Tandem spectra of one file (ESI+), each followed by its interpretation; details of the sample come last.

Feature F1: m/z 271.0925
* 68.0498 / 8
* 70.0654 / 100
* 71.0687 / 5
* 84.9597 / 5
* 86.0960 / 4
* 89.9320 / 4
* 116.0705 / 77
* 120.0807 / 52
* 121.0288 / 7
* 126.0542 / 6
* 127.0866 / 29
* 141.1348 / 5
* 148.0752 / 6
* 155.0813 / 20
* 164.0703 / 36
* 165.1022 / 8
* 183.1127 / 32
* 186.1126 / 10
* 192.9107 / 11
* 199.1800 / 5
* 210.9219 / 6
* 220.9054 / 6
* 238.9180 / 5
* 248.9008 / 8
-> Ion formula probably C11H15N2O6+. Elutes at 68 s.
Annotated peaks: 68.0498: C4H6N+; 70.0654: C4H8N+; 86.0960: C5H12N+; 116.0705: C5H10NO2+; 120.0807: C8H10N+; 121.0288: C7H5O2+; 126.0542: C6H8NO2+; 127.0866: C6H11N2O+; 148.0752: C9H10NO+; 155.0813: C7H11N2O2+; 164.0703: C9H10NO2+; 165.1022: C9H13N2O+; 183.1127: C9H15N2O2+

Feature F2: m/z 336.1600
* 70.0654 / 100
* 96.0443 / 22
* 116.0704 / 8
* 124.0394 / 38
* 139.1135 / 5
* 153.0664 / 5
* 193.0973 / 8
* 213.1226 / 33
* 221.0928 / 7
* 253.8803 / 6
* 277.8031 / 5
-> By mass alone: 124.0394 C6H6NO2+, 116.0704 C5H10NO2+, 96.0443 C5H6NO+, 70.0654 C4H8N+. Elutes at 69 s.

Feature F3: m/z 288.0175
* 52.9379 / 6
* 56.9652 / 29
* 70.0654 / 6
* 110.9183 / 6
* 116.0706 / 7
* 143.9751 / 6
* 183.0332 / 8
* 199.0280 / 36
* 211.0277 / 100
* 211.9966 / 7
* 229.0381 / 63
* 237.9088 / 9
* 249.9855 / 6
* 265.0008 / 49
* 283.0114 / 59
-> By mass alone: 70.0654 C4H8N+. Elutes at 70 s.

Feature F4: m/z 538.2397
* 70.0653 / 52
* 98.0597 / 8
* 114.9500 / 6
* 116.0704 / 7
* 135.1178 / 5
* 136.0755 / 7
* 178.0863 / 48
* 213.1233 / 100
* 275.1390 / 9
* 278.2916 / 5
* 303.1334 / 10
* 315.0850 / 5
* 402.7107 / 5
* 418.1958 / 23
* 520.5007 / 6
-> Ion formula probably C25H36N3O10+. Elutes at 75 s.
Annotated peaks: 70.0653: C4H8N+; 98.0597: C5H8NO+; 116.0704: C5H10NO2+; 136.0755: C8H10NO+; 178.0863: C10H12NO2+; 213.1233: C10H17N2O3+; 275.1390: C15H19N2O3+; 303.1334: C16H19N2O4+; 418.1958: C21H28N3O6+

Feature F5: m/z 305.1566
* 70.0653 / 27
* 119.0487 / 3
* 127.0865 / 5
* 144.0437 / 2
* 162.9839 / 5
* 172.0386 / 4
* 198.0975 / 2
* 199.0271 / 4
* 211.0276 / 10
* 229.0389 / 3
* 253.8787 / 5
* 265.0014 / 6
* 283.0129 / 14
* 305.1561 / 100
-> By mass alone: 127.0865 C6H11N2O+, 70.0653 C4H8N+. Elutes at 77 s.

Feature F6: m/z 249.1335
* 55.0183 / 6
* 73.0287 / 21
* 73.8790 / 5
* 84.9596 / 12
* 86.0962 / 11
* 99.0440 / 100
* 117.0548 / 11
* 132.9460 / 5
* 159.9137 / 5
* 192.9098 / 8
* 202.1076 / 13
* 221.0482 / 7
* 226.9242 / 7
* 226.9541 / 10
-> By mass alone: 117.0548 C5H9O3+, 99.0440 C5H7O2+, 86.0962 C5H12N+, 73.0287 C3H5O2+, 55.0183 C3H3O+. Elutes at 78 s.

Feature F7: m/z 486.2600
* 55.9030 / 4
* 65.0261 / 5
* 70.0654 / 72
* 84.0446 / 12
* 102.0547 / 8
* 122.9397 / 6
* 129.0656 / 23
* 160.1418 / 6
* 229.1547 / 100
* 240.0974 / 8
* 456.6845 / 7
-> By mass alone: 129.0656 C5H9N2O2+, 102.0547 C4H8NO2+, 84.0446 C4H6NO+, 70.0654 C4H8N+. Ranked ion formulas (unconfirmed): C26H36N3O6+ (78% of fragment height). Elutes at 79 s.

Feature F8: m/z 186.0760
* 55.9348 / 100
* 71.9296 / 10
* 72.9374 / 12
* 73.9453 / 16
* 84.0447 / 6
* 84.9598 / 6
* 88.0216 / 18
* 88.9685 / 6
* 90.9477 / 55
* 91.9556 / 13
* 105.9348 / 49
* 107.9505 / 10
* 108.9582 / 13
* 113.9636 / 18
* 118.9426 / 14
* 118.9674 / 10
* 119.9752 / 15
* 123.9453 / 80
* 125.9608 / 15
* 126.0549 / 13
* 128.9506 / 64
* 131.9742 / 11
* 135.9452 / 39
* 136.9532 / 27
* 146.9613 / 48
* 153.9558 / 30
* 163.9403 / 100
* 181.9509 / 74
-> Likely inorganic or metal-containing ion. Elutes at 84 s.

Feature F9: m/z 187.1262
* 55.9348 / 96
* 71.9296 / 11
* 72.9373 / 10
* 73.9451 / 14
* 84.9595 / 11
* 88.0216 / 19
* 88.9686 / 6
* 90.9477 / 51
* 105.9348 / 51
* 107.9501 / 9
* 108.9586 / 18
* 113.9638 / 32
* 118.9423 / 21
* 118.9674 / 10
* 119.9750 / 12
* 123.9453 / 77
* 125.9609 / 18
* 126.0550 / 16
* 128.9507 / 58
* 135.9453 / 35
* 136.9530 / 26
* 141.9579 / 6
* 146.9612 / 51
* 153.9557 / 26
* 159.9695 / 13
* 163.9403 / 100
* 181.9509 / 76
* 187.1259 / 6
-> Unassigned. Elutes at 96 s.

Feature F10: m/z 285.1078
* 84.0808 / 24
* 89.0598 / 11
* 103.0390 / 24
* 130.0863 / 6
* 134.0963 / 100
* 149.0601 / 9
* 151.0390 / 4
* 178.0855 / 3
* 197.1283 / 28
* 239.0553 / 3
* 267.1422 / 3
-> Ranked ion formulas (unconfirmed): C12H17N2O6+ (93% of fragment height). If right, neutral C12H16N2O6, [M+H]+. If C12H17N2O6+: assigned ions: 197.1283 C10H17N2O2+, 149.0601 C9H9O2+, 134.0963 C9H12N+, 130.0863 C6H12NO2+, 103.0390 C4H7O3+, 89.0598 C4H9O2+, 84.0808 C5H10N+. Elutes at 109 s.

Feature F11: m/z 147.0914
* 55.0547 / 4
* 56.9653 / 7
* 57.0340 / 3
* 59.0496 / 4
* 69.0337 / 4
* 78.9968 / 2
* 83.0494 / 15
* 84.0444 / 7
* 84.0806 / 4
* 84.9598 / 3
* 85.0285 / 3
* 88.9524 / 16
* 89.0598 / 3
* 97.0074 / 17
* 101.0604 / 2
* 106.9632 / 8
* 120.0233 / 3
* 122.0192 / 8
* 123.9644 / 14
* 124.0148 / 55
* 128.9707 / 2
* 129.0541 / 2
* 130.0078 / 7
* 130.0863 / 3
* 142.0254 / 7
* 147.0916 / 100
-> By mass alone: 55.0547 C4H7+. Elutes at 111 s.

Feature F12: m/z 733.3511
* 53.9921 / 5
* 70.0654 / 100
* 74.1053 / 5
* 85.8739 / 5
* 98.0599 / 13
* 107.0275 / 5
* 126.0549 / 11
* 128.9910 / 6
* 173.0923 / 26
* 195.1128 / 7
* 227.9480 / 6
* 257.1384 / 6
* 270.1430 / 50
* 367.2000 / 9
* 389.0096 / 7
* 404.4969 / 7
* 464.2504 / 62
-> By mass alone: 126.0549 C6H8NO2+, 98.0599 C5H8NO+, 70.0654 C4H8N+. Elutes at 117 s.

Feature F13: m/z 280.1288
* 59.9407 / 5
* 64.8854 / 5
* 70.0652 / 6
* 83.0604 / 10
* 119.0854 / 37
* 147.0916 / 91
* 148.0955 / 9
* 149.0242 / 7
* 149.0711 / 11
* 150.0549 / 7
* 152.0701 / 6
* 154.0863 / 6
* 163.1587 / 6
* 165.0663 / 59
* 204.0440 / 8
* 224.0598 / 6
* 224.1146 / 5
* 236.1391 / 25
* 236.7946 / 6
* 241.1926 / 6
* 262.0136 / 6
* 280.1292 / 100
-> Ion formula probably C13H18N3O4+. Another ion of the same compound would help confirm this. Elutes at 124 s.
Annotated peaks: 70.0652: C4H8N+; 83.0604: C4H7N2+; 119.0854: C9H11+; 147.0916: C9H11N2+; 149.0242: C8H5O3+; 149.0711: C8H9N2O+; 150.0549: C8H8NO2+; 152.0701: C8H10NO2+; 154.0863: C8H12NO2+; 165.0663: C8H9N2O2+; 236.1391: C12H18N3O2+; 280.1292: C13H18N3O4+ (precursor)

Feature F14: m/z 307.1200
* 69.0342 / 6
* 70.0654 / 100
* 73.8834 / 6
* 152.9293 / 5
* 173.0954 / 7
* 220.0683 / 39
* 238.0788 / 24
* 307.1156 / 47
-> By mass alone: 70.0654 C4H8N+, 69.0342 C4H5O+. Elutes at 126 s.

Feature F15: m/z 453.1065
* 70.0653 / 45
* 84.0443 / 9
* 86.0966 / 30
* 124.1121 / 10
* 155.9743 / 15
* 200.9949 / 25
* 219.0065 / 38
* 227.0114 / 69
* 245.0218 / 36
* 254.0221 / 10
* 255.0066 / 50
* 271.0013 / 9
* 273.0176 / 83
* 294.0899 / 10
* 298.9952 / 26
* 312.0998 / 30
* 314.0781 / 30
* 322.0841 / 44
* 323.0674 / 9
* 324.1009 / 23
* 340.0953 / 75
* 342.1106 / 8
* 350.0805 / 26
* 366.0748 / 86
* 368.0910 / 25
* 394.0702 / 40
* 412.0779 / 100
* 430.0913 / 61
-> By mass alone: 124.1121 C8H14N+, 86.0966 C5H12N+, 84.0443 C4H6NO+, 70.0653 C4H8N+. Elutes at 127 s.

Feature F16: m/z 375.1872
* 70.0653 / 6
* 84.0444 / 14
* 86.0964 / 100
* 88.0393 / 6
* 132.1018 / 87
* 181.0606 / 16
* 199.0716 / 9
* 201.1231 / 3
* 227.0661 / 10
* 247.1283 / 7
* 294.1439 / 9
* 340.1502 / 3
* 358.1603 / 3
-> Tentatively Gln-Asp-Ile, CCC(C)C(NC(=O)C(CC(=O)O)NC(=O)C(N)CCC(N)=O)C(=O)O or a related isomer (C15H26N4O7, [M+H]+). Elutes at 128 s.
Annotated peaks: 70.0653: C4H8N+; 84.0444: C4H6NO+; 86.0964: C5H12N+; 88.0393: C3H6NO2+; 132.1018: C6H14NO2+; 181.0606: C8H9N2O3+; 199.0716: C8H11N2O4+; 227.0661: C9H11N2O5+; 247.1283: C10H19N2O5+; 294.1439: C14H20N3O4+

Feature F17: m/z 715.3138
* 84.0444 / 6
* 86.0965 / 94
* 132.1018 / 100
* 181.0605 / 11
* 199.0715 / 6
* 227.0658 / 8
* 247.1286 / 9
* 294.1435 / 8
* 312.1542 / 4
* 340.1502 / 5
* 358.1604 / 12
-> C30H47N6O14+; most likely C15H23N3O7 as [2M+H]+. No structure assigned. Another ion of the same compound would help confirm this. Elutes at 129 s.
Annotated peaks: 84.0444: C4H6NO+; 86.0965: C5H12N+; 132.1018: C6H14NO2+; 181.0605: C8H9N2O3+; 199.0715: C8H11N2O4+; 227.0658: C9H11N2O5+; 247.1286: C10H19N2O5+; 312.1542: C14H22N3O5+; 340.1502: C15H22N3O6+

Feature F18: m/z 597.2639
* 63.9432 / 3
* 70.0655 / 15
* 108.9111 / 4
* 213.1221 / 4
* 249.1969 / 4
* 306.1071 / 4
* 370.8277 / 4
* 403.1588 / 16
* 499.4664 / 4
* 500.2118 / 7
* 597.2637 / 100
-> C27H38N6NaO8+; most likely C27H38N6O8 as [M+Na]+. No structure assigned. This scan alone may not settle the call. Elutes at 130 s.
Annotated peaks: 70.0655: C4H8N+; 249.1969: C15H25N2O+; 597.2637: C27H38N6NaO8+ (precursor)
Ranked candidates for C27H38N6O8 [M+Na]+: O=C1CCC(C(=O)NCC(=O)N2CCCC2C(=O)N2CCCC2C(=O)N2CCCC2C(=O)N2CCCC2C(=O)O)N1 (in silico) (14%); not listed (86%)

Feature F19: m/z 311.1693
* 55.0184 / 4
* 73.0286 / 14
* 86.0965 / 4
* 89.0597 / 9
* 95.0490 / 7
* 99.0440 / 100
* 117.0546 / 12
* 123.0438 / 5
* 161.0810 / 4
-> C13H27O8+; most likely C13H26O8 as [M+H]+. No structure assigned. Elutes at 130 s.
Annotated peaks: 55.0184: C3H3O+; 73.0286: C3H5O2+; 89.0597: C4H9O2+; 95.0490: C6H7O+; 99.0440: C5H7O2+; 117.0546: C5H9O3+; 123.0438: C7H7O2+
Ranked candidates for C13H26O8 [M+H]+: O=C(O)CCOCCOCCOCCOCCOCCO (18%); O=C(CCOCCOCCOCCOCCO)OCCO (in silico) (8%); O=C(CCOCCOCCOCCO)OCCOCCO (in silico) (3%); not listed (71%)

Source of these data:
Sample origin: Homo sapiens
Acquired on: Q Exactive
Preparation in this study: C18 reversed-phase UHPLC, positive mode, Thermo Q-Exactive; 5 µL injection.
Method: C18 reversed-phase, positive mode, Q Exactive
Time: 10:00
Dataset: SEED - - part 1 Jan 2018
MassIVE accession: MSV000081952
